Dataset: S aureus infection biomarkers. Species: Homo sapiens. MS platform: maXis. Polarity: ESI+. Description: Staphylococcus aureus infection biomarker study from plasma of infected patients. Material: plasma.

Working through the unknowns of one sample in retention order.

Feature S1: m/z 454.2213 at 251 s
91.053 9 C7H7+ benzyl/tropylium
105.069 13 C8H9+
113.023 4 C5H5O3+
117.069 13 C9H9+
118.070 5
155.083 9
178.078 8
179.084 12 C14H11+
191.084 34 C15H11+
192.088 7
193.101 4 C15H13+
203.084 5 C16H11+
205.100 15 C16H13+ (*C=C1c2ccccc2CCc2ccccc21)
218.107 22 C17H14+•
233.132 100 C18H17+ (*CCC=C1c2ccccc2CCc2ccccc21)
234.137 18
278.190 70 C20H24N+
279.194 17
-> Likely C[N+](C)(CCC=C1c2ccccc2CCc2ccccc21)C1OC(C(=O)[O-])C(O)C(O)C1O (C26H31NO6, [M+H]+).
Structure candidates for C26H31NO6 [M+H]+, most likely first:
C[N+](C)(CCC=C1c2ccccc2CCc2ccccc21)C1OC(C(=O)[O-])C(O)C(O)C1O, p=75%
other, p=25%

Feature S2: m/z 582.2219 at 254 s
106.064 100 C7H8N+
158.080 29 C7H12NO3+
159.077 11
160.042 29 C6H10NO2S+
173.070 12 C10H9N2O+
175.107 12 C7H15N2O3+
178.085 29 C10H12NO2+
201.085 65 C8H13N2O4+
206.080 22 C11H12NO3+
223.107 20 C11H15N2O3+
233.091 11 C12H13N2O3+
249.089 10
259.071 27 C13H11N2O4+
306.143 27 C15H20N3O4+
333.089 55
334.092 10
365.115 12 C17H21N2O5S+
382.142 13 C17H24N3O5S+
-> Best ion formula, uncertain: C25H36N5O9S+.

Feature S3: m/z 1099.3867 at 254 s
143.080 41 C6H11N2O2+
144.084 3
160.041 37 C6H10NO2S+
249.087 8
274.117 5
333.089 23
334.093 4
376.095 13
391.160 5
408.121 100
409.125 19
410.122 5
518.168 4
550.195 32
551.200 8
-> Best ion formula, uncertain: C48H63N10O16S2+.
Structure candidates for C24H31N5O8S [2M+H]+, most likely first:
CCN1CCN(C(=O)NC(C(=O)NC(C(=O)OC)C2NC(C(=O)O)C(C)(C)S2)c2ccccc2)C(=O)C1=O, p=30%
other, p=70%

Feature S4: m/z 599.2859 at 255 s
225.101 10 C14H13N2O+
227.118 12 C14H15N2O+
267.112 27 C16H15N2O2+
282.112 15
285.122 44 C16H17N2O3+
286.124 9
299.137 31 C17H19N2O3+
300.145 13 C17H20N2O3+•
301.152 30 C17H21N2O3+
313.153 100 C18H21N2O3+
314.157 27
315.164 14 C13H23N4O5+
471.270 11
490.213 9 C31H28N3O3+
582.259 28 C34H36N3O6+ (NH3 lost)
583.263 11
596.356 11
599.286 20 C34H39N4O6+ precursor
-> [M+H]+ of C34H38N4O6; a weak lead is C=CC1=C(C)C(=Cc2[nH]c(Cc3[nH]c(C=C4NC(=O)C(C)=C4C=C)c(C)c3CCC(=O)O)c(CCC(=O)OC)c2C)NC1=O or something close to it. Class: Tetrapyrroles and derivatives.
Structure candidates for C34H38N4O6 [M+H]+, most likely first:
C=CC1=C(C)C(=Cc2[nH]c(Cc3[nH]c(C=C4NC(=O)C(C)=C4C=C)c(C)c3CCC(=O)O)c(CCC(=O)OC)c2C)NC1=O, p=6%
C=CC1=C(C)C(=O)NC1=Cc1[nH]c(Cc2[nH]c(C=C3NC(=O)C(C)=C3C=C)c(C)c2CCC(=O)OC)c(CCC(=O)O)c1C, p=4%
other, p=90%

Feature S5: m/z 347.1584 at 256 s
130.064 7 C9H8N+
136.075 7 C8H10NO+
174.090 21 C11H12NO+
186.094 10
187.122 20 C12H15N2+
188.070 9 C11H10NO2+
191.084 28 C15H11+
203.115 8 C12H15N2O+
210.090 15 C14H12NO+
213.100 14 C13H13N2O+
215.116 100 C13H15N2O+
216.120 21
227.118 14 C14H15N2O+
241.097 35 C14H13N2O2+
241.132 8 C15H17N2O+
255.110 27 C15H15N2O2+ (C3H8O3 lost)
256.118 11 C12H18NO5+ (C6H5N lost)
269.124 13 C13H19NO5+•
-> Best ion formula, uncertain: C18H23N2O5+.

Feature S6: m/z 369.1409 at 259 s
98.097 5
136.073 7 C6H11NNaO+
188.992 5
203.035 10
227.122 5
233.026 5
247.936 5
267.069 5
277.093 5 C15H14N2NaO2+ (C3H8O3 lost)
310.107 7 C18H16NO4+ (H6NNaO lost)
325.125 12 C17H20NNaO4+•
337.115 100 C17H18N2NaO4+ (CH4O lost)
338.053 6
338.084 5
338.118 15
369.146 9
-> Best ion formula, uncertain: C18H22N2NaO5+. This ion alone may not settle the call.

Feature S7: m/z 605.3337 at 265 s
180.102 10 C10H14NO2+
194.117 23 C11H16NO2+
282.113 4
285.124 14 C21H17O+
299.138 11 C17H19N2O3+
301.157 5 C22H21O+
337.118 4
357.179 100 C20H25N2O4+
358.184 46
359.187 13
371.177 5
463.225 16 C32H31O3+
464.217 7
478.236 4
480.245 12 C27H34N3O5+
481.254 7 C29H37O6+
588.299 5 C34H42N3O6+ (NH3 lost)
605.333 14 C34H45N4O6+ precursor
-> Ion C34H45N4O6+, likely [M+H]+ of C34H44N4O6; structure open.
Structure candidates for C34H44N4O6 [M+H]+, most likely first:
C=CC1=C(C)C(Cc2[nH]c(CC3N=C(CC4NC(=O)C(C)C4=CC)C(C)=C3CCC(=O)O)c(CCC(=O)OC)c2C)NC1=O, p=14%
other, p=86%

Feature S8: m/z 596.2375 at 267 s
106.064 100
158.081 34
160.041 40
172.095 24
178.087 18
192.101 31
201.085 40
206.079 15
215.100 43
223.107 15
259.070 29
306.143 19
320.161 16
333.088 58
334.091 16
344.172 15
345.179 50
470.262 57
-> Small ions: 106.064 C7H8N+.

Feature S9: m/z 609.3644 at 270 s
124.076 5
126.093 5
166.086 5 C9H12NO2+
180.101 100 C10H14NO2+
181.103 15
182.079 3
299.141 4
303.168 19 C17H23N2O3+
304.169 4
358.187 10 C23H24N3O+
359.196 58
360.199 14
484.277 69 C27H38N3O5+
485.279 23
486.279 5 C28H40NO6+
609.360 39 C34H49N4O6+ precursor
-> Best ion formula, uncertain: C34H49N4O6+. This scan alone may not settle the call.
Structure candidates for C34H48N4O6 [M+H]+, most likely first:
CCC1C(=O)NC(C(C)C2=NC(=Cc3[nH]c(CC4NC(=O)C(C)C4CC)c(C)c3CCC(=O)O)C(CCC(=O)O)=C2C)C1C, p=10%
other, p=90%

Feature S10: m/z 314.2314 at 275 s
85.028 100 C4H5O2+
86.030 5
93.067 7
97.066 9
107.082 10
135.117 8 C10H15+
144.101 46 C7H14NO2+
162.071 5
173.091 5
199.129 5
210.094 6
226.079 5
227.119 11
241.096 5
243.110 7
255.116 11
255.155 25
314.233 34 C17H32NO4+ precursor
-> The ion is C17H32NO4+. This scan alone may not settle the call.

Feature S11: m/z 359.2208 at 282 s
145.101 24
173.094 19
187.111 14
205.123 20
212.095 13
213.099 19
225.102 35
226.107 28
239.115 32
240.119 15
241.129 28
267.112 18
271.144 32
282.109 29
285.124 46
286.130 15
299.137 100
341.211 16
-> Best ion formula, uncertain: C22H31O4+. The call may need more than this one scan. Much of the strong signal is not assigned to this ion.

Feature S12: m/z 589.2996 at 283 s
297.122 49 C17H17N2O3+
298.125 9
299.137 5 C17H19N2O3+
344.180 3
360.202 4
404.195 10 C24H26N3O3+
462.203 12 C31H28NO3+
463.205 15 C28H31O6+
464.216 100
465.219 32
466.221 7
589.298 13 C33H41N4O6+ precursor
-> Ion C33H41N4O6+, likely [M+H]+ of C33H40N4O6; structure open. Class: Tetrapyrroles and derivatives.
Structure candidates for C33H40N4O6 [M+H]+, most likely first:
CCC1=C(C)C(C=c2[nH]c(=Cc3[nH]c(CC4NC(=O)C(C)=C4CC)c(C)c3CCC(=O)O)c(CCC(=O)O)c2C)=NC1=O, p=47%
other, p=53%

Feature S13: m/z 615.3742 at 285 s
141.021 9
168.102 11
175.140 8
180.101 55
187.144 7
201.161 9 C15H21+
202.166 7
213.163 12 C16H21+
227.177 8 C17H23+
241.200 7
253.194 11 C19H25+
257.192 7
294.187 8
349.289 22
367.299 16
385.306 100 C26H41O2+
386.308 23
403.319 16 C26H43O3+
-> Ion C32H55O11+, likely [M+H]+ of C32H54O11; structure open. This scan alone may not settle the call.

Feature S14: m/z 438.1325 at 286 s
104.048 45 C7H6N+
111.021 45
114.038 39
143.043 65 C5H7N2O3+
160.041 100 C6H10NO2S+
172.042 26 C7H10NO2S+
175.049 27 C9H7N2O2+
195.076 19 C9H11N2O3+
200.036 93 C8H10NO3S+
201.045 22
229.064 38
243.042 28
254.055 28 C13H8N3O3+
275.064 30 C13H11N2O5+
300.060 25 C14H10N3O5+
374.077 42 C17H16N3O5S+ (C2H8O2 lost)
406.104 91 C18H20N3O6S+ (CH4O lost)
407.105 18
-> Ion C19H24N3O7S+, likely [M+H]+ of C19H23N3O7S; structure open.

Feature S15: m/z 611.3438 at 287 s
108.082 6
126.092 4
148.074 5 C9H10NO+
150.091 50 C9H12NO+
151.095 4
166.085 8 C9H12NO2+
168.102 100 C9H14NO2+
180.099 13
233.166 8
275.175 43 C16H23N2O2+
276.178 6
277.154 4
293.184 72 C16H25N2O3+
294.187 17
414.306 4
452.250 4
470.257 5
488.271 5 C26H38N3O6+
-> Ion C33H47N4O7+, likely [M+H]+ of C33H46N4O7; structure open. Class: Tetrapyrroles and derivatives.

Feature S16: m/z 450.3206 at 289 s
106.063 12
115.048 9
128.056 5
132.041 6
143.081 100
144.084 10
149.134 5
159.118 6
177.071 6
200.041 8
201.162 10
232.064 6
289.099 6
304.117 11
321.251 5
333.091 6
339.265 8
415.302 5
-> The ion is C26H44NO5+. This scan alone may not settle the call. Much of the strong signal is not assigned to this ion.

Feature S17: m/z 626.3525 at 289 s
158.081 14
175.148 12 C13H19+
180.103 7
189.163 8 C14H21+
201.164 22
215.179 15 C16H23+
252.158 9 C14H22NO3+
321.256 24 C24H33+
339.267 52 C24H35O+
340.269 15
357.271 7
414.300 98 C26H40NO3+
415.303 30
432.310 42 C26H42NO4+
433.312 13
541.008 8
623.031 100
624.036 38
-> Ion C32H52NO11+, likely [M+H]+ of C32H51NO11; structure open. Class: Steroids and steroid derivatives.
Structure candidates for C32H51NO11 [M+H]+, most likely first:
Glycochenodeoxycholic acid 3-glucuronide, CC(CCC(=O)NCC(=O)O)C1CCC2C3C(O)CC4CC(OC5OC(C(=O)O)C(O)C(O)C5O)CCC4(C)C3CCC12C, p=23%
CC(CCC(=O)NCC(=O)O)C1CCC2C3CCC4CC(OC5OC(C(=O)O)C(O)C(O)C5O)CCC4(C)C3CC(O)C12C (in silico), p=8%
other, p=69%

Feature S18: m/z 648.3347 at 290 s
163.079 6
180.103 18
189.105 7
205.098 8
233.089 9
255.110 8
271.146 7 C21H19+
299.137 100
300.142 21
301.119 18
301.149 7 C11H25O9+
315.094 15 C13H17NO8+•
325.115 6
427.149 10
472.303 62
473.309 25
524.274 12
648.341 21
-> Ion C32H51NNaO11+, likely [M+Na]+ of C32H51NO11; structure open. Class: Steroids and steroid derivatives. This scan alone may not settle the call.
Structure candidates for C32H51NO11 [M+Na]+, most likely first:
Glycochenodeoxycholic acid 3-glucuronide, CC(CCC(=O)NCC(=O)O)C1CCC2C3C(O)CC4CC(OC5OC(C(=O)O)C(O)C(O)C5O)CCC4(C)C3CCC12C, p=11%
CC(CCC(=O)NCC(=O)O)C1CCC2C3CCC4CC(OC5OC(C(=O)O)C(O)C(O)C5O)CCC4(C)C3CC(O)C12C (in silico), p=8%
other, p=81%

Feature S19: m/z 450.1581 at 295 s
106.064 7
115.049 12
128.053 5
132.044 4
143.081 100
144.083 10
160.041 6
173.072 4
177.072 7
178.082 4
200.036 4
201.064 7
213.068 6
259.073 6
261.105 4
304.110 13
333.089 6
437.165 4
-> Small ions: 115.049 C4H7N2O2+, 106.064 C7H8N+.

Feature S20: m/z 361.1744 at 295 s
115.038 11 C5H7O3+
187.096 7 C9H15O4+
187.122 15 C12H15N2+
196.114 7
213.104 21
213.137 8 C14H17N2+
214.113 6
215.089 8 C10H15O5+
215.116 100 C13H15N2O+
216.123 11 C10H18NO4+
224.105 16 C15H14NO+
225.101 12 C14H13N2O+
227.112 9
241.128 12 C12H19NO4+•
242.135 9
267.120 6 C14H19O5+ (C5H6N2 lost)
269.130 10
299.132 19
-> Best ion formula, uncertain: C19H25N2O5+. This scan alone may not settle the call.

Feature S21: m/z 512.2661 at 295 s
133.100 74 C10H13+
145.100 49 C11H13+
147.115 44 C11H15+
149.130 32 C11H17+
157.101 49
159.115 49 C12H15+
161.129 49
175.145 35
185.131 29 C14H17+
187.143 31
211.147 47 C16H19+
213.162 42 C16H21+
215.180 36 C13H27S+
227.176 30 C17H23+
321.256 100
322.258 35
339.268 99
340.269 37
-> Best ion formula, uncertain: C26H42NO7S+. Class: Steroids and steroid derivatives.
Structure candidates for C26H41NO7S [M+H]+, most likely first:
CC(CCC(=O)NCC(=O)O)C1CCC2C3CC=C4CC(OS(=O)(=O)O)CCC4(C)C3CCC12C, p=13%
other, p=87%

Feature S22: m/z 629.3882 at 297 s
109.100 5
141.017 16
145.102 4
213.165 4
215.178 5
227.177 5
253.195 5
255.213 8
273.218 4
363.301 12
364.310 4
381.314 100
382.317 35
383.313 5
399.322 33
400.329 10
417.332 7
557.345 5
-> Ion C33H57O11+, likely [M+H]+ of C33H56O11; structure open. Much of the strong signal is not assigned to this ion.

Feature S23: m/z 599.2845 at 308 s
241.130 15 C15H17N2O+
267.112 22 C16H15N2O2+
282.114 14 C20H14N2+•
285.123 75 C16H17N2O3+
299.138 100 C17H19N2O3+
300.142 26
301.155 33 C22H21O+
313.152 92 C18H21N2O3+
314.158 25
315.173 13 C23H23O+
369.313 15
387.325 21
476.214 15 C27H30N3O5+
477.225 16
478.233 26
582.258 45 C34H36N3O6+ (NH3 lost)
583.269 13
599.286 42 C34H39N4O6+ precursor
-> [M+H]+ of C34H38N4O6; a weak lead is C=CC1=C(C)C(=Cc2[nH]c(Cc3[nH]c(C=C4NC(=O)C(C)=C4C=C)c(C)c3CCC(=O)O)c(CCC(=O)OC)c2C)NC1=O or something close to it. Class: Tetrapyrroles and derivatives.
Structure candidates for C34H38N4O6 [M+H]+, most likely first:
C=CC1=C(C)C(=Cc2[nH]c(Cc3[nH]c(C=C4NC(=O)C(C)=C4C=C)c(C)c3CCC(=O)O)c(CCC(=O)OC)c2C)NC1=O, p=10%
C=CC1=C(C)C(=O)NC1=Cc1[nH]c(Cc2[nH]c(C=C3NC(=O)C(C)=C3C=C)c(C)c2CCC(=O)OC)c(CCC(=O)O)c1C, p=4%
other, p=86%

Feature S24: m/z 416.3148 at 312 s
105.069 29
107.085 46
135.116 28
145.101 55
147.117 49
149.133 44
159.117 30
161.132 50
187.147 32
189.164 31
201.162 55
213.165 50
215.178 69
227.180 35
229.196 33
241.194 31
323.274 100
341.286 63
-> The ion is C26H42NO3+. This scan alone may not settle the call.

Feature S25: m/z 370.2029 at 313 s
86.007 18
105.070 12 C8H9+
116.068 15
119.083 15
132.010 100 C4H6NO2S+
133.098 12
146.027 12 C5H8NO2S+
160.043 14
189.162 26 C14H21+
192.033 9
195.119 13 C12H19S+
206.188 12 C14H24N+
221.136 17
264.175 37
310.182 70 C17H28NO2S+ (C2H4O2 lost)
311.186 11
324.197 41 C18H30NO2S+ (CH2O2 lost)
370.199 17 C19H32NO4S+ precursor
-> Best ion formula, uncertain: C19H32NO4S+.
